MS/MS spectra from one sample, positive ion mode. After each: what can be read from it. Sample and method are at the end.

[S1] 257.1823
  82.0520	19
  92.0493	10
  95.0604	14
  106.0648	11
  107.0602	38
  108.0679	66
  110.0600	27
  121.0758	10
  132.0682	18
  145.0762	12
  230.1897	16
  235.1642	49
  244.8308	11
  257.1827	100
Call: Formula: undetermined. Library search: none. Elutes at 8.3 min.

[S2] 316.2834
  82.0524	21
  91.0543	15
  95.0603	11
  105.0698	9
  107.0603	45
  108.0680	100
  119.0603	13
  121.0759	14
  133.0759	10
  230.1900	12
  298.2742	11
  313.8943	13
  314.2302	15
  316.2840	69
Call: Ion formula probably C18H38NO3+. This scan alone may not settle the call. Some main peaks are unassigned, so the spectrum may be mixed. Elutes at 8.3 min.

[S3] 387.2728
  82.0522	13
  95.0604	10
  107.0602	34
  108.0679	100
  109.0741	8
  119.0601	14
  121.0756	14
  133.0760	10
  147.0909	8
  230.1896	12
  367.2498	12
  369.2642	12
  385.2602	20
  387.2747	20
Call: Losses from the precursor: H2O to 369.2642. Fragments with one fitting formula: 119.0601 C7H7N2+, 95.0604 C5H7N2+. Formula candidates: C22H35N4O2+ 0.29. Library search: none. Elutes at 8.3 min.

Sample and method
Source: Spongionella (sponge)
Preparation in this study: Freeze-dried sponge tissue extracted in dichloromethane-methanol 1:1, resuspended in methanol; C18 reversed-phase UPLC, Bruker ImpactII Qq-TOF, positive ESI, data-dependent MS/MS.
Extract: dichloromethane-methanol (1:1)
Method: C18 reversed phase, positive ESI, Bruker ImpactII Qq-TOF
Setting: Solomon Islands
Material: frozen sponge tissue
Study: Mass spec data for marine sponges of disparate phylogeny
